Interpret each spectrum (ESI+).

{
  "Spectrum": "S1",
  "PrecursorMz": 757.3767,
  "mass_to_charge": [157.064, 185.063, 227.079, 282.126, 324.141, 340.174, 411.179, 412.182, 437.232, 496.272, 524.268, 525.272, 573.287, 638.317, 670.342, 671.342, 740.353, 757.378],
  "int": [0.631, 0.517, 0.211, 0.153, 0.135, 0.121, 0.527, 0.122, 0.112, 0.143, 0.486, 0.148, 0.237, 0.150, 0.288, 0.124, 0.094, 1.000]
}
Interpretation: Candidate ion formulas, none certain: C40H57N2O10S+, score 0.16. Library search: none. It comes off at 151 s.

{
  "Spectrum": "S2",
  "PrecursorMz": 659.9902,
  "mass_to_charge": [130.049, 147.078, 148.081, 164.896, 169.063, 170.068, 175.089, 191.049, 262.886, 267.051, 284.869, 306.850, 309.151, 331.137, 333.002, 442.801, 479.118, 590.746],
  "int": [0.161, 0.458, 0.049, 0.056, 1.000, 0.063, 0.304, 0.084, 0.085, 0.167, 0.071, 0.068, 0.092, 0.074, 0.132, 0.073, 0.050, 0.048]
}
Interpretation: Likely inorganic or metal-containing ion. A better scan would help confirm this. It comes off at 13 s.

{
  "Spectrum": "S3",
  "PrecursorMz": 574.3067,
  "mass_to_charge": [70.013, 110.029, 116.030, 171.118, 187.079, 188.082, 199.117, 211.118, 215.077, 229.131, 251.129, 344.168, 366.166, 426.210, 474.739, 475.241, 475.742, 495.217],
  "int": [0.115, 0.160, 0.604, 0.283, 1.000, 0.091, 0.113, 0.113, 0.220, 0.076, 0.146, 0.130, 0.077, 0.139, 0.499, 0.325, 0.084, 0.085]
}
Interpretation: By mass alone: 171.118 C13H15+. No formula scored well. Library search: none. It comes off at 205 s.

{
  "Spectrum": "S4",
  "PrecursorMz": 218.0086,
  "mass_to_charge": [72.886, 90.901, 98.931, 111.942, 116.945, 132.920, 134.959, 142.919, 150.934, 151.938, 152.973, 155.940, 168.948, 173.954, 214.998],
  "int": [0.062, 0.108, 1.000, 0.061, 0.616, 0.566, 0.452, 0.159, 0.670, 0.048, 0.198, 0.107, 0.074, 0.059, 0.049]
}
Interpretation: Likely inorganic or metal-containing ion. It comes off at 11 s.

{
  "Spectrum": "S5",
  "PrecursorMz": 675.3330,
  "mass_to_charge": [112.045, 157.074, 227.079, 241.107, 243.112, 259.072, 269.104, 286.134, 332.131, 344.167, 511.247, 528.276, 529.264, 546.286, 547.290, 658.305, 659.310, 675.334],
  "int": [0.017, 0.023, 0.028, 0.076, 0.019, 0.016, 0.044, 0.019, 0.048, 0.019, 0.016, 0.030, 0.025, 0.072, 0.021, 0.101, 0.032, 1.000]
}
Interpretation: Neutral losses: NH3 to 658.305, C5H7NO3 to 546.286. Candidate ion formulas, none certain: C38H47N2O9+, score 0.09. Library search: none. It comes off at 45 s.

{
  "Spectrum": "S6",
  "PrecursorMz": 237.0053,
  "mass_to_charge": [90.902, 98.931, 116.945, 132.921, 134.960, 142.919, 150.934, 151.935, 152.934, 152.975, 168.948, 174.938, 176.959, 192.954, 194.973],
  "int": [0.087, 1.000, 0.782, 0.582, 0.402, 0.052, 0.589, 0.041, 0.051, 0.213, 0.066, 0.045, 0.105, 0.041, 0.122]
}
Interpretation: Likely inorganic or metal-containing ion. It comes off at 12 s.

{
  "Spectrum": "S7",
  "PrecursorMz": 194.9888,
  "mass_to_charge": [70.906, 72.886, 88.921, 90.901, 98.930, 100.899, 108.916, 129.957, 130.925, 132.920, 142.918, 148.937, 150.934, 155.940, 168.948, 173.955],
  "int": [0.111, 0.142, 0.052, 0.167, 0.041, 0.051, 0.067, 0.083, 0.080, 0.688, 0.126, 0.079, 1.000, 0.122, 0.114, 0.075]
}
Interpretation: Likely inorganic or metal-containing ion. It comes off at 5 s.

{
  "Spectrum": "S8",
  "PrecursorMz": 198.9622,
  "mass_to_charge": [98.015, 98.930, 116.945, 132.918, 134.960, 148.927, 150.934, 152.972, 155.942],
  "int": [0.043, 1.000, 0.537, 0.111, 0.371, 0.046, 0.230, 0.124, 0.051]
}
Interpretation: Likely inorganic or metal-containing ion. It comes off at 248 s.

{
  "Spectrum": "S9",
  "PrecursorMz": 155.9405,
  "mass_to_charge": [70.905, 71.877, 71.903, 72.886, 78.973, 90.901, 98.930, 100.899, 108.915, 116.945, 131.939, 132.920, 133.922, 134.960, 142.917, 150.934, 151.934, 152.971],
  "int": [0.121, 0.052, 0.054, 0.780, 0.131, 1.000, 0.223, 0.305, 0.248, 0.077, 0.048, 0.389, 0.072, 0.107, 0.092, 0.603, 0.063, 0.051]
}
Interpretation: Likely inorganic or metal-containing ion. It comes off at 3 s.

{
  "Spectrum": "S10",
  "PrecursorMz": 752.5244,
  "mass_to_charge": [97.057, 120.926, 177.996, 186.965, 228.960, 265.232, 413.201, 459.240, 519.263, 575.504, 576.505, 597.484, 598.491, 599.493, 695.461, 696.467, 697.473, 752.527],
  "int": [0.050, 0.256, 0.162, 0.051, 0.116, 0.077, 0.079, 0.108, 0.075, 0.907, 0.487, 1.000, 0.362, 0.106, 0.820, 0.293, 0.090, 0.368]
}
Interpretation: Best ion formula, uncertain: C40H76NNaO8P+. It comes off at 352 s.
Annotated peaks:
752.527 C40H76NNaO8P+ (precursor)
695.461 C37H69NaO8P+ loss of C3H7N
186.965 C2H4O8P+

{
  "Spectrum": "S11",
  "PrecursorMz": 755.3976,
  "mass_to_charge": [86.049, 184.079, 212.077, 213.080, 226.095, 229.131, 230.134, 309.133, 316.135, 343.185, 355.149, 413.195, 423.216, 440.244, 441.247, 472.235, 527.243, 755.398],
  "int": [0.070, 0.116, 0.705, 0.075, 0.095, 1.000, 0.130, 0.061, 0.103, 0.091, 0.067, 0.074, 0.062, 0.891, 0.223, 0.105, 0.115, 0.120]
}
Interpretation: No formula scored well. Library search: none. It comes off at 176 s.

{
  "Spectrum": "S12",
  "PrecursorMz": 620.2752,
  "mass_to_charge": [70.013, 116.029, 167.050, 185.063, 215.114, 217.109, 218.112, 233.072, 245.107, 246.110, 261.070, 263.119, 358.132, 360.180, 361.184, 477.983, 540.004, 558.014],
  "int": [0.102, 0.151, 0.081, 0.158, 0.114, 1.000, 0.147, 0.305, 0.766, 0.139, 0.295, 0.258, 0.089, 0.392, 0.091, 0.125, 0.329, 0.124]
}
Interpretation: Candidate ion formulas, none certain: C28H46NO12S+, score 0.13. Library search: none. It comes off at 188 s.

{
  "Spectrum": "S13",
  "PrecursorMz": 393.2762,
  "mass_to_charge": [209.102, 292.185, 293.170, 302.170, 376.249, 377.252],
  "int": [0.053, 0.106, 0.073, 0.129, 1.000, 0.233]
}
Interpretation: Neutral losses: NH3 to 376.249. Candidate ion formulas, none certain: C22H37N2O4+, score 0.69. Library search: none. It comes off at 266 s.

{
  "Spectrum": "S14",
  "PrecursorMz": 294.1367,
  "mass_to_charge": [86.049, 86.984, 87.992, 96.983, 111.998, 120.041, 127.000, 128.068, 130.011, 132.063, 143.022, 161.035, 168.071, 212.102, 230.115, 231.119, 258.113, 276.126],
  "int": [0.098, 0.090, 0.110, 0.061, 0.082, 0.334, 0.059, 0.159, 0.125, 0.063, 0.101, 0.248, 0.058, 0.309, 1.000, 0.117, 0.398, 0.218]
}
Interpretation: Neutral losses: H2O to 276.126, 2 H2O to 258.113. No formula scored well. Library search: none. It comes off at 24 s.

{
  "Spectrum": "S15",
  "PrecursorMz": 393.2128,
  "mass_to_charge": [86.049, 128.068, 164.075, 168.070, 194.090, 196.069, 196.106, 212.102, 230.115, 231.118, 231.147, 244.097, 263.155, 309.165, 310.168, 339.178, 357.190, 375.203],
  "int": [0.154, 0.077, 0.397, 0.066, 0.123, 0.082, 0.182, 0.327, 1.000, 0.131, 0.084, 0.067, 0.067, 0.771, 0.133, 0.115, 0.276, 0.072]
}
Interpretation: Neutral losses: 2 H2O to 357.190, 3 H2O to 339.178. No formula scored well. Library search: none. It comes off at 58 s.

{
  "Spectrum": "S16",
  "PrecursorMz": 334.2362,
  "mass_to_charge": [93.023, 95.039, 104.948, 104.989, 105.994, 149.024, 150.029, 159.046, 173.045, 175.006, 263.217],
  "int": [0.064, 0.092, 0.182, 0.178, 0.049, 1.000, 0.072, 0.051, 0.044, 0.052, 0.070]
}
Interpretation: Candidate ion formulas, none certain: C20H32NO3+, score 0.12. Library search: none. It comes off at 310 s.

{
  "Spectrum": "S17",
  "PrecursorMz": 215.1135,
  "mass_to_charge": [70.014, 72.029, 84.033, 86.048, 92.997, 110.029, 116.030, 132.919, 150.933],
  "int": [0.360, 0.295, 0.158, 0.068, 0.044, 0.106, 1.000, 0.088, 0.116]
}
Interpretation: Likely inorganic or metal-containing ion. A better scan would help confirm this. It comes off at 39 s.

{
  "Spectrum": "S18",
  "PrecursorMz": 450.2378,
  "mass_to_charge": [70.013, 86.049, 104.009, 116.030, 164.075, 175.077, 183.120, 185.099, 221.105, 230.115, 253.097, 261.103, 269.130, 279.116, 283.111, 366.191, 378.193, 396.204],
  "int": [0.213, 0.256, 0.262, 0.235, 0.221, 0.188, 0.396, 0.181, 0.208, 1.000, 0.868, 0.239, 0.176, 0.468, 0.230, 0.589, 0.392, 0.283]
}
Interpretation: Neutral losses: 3 H2O to 396.204. No formula scored well. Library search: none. It comes off at 147 s.

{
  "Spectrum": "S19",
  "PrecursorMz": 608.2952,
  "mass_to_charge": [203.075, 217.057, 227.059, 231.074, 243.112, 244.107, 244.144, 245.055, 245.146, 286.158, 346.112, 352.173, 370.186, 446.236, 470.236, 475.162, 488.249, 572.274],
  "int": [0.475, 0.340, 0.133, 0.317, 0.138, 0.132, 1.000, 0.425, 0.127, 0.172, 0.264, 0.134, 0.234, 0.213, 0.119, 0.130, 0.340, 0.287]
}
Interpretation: Neutral losses: 2 H2O to 572.274. No formula scored well. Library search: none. It comes off at 102 s.

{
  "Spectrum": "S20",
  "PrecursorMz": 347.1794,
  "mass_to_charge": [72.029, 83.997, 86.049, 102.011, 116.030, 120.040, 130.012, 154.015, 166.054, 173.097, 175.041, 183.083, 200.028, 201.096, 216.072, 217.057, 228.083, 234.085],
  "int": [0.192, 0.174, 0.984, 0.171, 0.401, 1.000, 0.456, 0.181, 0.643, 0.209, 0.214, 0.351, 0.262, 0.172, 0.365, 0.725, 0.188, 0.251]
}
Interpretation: No formula scored well. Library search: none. It comes off at 28 s.

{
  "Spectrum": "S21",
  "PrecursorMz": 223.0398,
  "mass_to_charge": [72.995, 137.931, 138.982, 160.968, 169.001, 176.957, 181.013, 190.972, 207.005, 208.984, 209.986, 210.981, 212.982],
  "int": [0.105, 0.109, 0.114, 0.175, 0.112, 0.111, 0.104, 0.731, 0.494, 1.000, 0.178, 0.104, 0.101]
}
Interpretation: Likely inorganic or metal-containing ion. It comes off at 243 s.

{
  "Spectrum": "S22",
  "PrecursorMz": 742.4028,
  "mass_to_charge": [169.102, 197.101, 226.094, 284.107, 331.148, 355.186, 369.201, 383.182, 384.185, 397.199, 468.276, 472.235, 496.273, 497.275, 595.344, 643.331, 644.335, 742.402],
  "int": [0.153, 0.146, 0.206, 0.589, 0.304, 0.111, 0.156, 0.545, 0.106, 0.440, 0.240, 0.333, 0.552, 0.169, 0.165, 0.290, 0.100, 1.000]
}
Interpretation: By mass alone: 169.102 C13H13+. No formula scored well. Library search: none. It comes off at 165 s.

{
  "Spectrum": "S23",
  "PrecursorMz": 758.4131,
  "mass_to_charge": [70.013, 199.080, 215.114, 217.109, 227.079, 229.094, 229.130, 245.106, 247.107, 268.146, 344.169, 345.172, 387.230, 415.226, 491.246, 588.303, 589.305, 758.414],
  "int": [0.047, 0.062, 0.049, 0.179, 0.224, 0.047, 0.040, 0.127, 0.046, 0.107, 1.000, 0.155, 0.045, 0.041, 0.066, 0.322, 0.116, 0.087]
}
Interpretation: Candidate ion formulas, none certain: C41H60NO12+, score 0.14. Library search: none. It comes off at 195 s.

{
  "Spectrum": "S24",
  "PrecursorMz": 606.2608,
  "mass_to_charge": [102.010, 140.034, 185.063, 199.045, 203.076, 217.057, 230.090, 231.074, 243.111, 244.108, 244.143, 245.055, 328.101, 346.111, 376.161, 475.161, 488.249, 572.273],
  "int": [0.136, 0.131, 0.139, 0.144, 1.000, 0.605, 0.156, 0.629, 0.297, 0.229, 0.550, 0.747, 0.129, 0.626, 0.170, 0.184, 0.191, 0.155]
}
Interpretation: Neutral losses: H2S to 572.273. By mass alone: 140.034 C6H6NO3+. No formula scored well. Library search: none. It comes off at 111 s.

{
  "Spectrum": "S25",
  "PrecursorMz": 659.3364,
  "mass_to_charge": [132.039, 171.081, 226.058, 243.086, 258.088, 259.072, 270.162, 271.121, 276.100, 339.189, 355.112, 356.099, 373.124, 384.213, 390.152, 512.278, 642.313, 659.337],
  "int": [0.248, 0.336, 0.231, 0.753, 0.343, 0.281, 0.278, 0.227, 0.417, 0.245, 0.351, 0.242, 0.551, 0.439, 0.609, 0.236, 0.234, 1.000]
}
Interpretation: Candidate ion formulas, none certain: C31H51N2O13+, score 0.27. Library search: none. It comes off at 132 s.

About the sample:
Acquired on: impact HD
Medium: DSMZ medium 535
Setting: growth temperature 30 C
Run type: medium control
Extract: water
Dataset: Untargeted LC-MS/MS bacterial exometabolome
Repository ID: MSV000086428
